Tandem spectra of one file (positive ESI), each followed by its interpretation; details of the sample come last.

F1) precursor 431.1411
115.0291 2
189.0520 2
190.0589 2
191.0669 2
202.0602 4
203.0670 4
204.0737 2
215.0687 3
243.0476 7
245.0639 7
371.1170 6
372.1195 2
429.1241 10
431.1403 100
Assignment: No formula scored well. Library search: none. RT = 5.1 min

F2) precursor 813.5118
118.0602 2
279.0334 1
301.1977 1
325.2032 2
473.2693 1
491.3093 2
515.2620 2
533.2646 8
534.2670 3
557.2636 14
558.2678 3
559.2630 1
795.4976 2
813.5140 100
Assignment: Tentative composition C45H74NaO11+. A better scan would help confirm this. RT = 7.7 min

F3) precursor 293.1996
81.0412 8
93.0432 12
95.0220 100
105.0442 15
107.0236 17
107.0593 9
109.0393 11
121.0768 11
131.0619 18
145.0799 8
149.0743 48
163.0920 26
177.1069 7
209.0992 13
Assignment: By mass alone: 105.0442 C6H5N2+. No formula scored well. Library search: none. RT = 5.6 min

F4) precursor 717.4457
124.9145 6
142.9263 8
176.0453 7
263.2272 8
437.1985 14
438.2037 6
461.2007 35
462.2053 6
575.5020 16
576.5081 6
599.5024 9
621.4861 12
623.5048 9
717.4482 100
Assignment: The ion is C39H67NaO8P+. A better scan would help confirm this. RT = 9.1 min

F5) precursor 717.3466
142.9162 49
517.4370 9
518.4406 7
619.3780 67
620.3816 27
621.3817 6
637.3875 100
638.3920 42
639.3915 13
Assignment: Tentative composition C44H46N4NaO4+. Another ion of the same compound would help confirm this. Some main peaks are unassigned, so the spectrum may be mixed. RT = 5.4 min

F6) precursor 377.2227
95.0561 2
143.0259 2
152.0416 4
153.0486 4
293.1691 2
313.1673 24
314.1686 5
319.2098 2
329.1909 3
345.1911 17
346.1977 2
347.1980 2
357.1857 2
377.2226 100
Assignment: Tentative composition C24H29N2O2+. Another ion of the same compound would help confirm this. RT = 5.3 min

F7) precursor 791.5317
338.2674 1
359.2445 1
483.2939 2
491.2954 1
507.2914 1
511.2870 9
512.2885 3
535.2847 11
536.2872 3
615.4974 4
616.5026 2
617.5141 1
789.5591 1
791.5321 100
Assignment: Tentative composition C45H75O11+. Another ion of the same compound would help confirm this. RT = 7.7 min

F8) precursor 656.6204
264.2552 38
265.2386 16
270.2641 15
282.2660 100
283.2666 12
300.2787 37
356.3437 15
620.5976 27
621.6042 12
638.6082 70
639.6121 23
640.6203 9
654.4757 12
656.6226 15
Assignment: Tentative composition C40H82NO5+. RT = 7.3 min

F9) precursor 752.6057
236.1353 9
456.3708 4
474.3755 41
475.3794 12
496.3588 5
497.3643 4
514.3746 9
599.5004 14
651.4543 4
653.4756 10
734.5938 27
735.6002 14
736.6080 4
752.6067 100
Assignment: Tentative composition C44H82NO8+. The call may need more than this one scan. RT = 6.6 min

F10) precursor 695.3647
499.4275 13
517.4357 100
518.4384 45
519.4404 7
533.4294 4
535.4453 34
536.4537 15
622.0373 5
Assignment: Tentative composition C44H47N4O4+. A better scan would help confirm this. Some main peaks are unassigned, so the spectrum may be mixed. RT = 5.4 min

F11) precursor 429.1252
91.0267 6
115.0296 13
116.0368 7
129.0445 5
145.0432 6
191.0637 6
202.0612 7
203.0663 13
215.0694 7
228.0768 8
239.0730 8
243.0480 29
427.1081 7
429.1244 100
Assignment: By mass alone: 129.0445 C8H5N2+. No formula scored well. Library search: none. RT = 5.2 min

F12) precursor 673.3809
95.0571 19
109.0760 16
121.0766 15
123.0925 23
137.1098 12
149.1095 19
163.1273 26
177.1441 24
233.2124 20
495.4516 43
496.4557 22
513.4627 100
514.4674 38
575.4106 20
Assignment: By mass alone: 123.0925 C7H11N2+, 109.0760 C6H9N2+. No formula scored well. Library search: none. RT = 5.5 min

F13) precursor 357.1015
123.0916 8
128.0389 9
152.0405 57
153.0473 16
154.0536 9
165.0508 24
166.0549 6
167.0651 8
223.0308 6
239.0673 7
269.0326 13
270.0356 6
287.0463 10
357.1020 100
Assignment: Probably not a sample metabolite as such: iron adduct ion, FeC18H23NO3+. A better scan would help confirm this. RT = 5.0 min

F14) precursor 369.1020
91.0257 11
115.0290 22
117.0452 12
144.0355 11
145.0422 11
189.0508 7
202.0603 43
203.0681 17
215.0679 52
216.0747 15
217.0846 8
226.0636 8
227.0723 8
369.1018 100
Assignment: By mass alone: 117.0452 C7H5N2+. No formula scored well. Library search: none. RT = 5.3 min

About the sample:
Source: Macrotyphula juncae
MS platform: impact HD
Study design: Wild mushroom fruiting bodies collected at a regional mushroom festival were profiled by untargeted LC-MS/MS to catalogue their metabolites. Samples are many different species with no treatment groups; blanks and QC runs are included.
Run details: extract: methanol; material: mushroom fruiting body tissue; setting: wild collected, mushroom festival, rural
Dataset: Mount Pisgah Mushrooms 2019 Samples
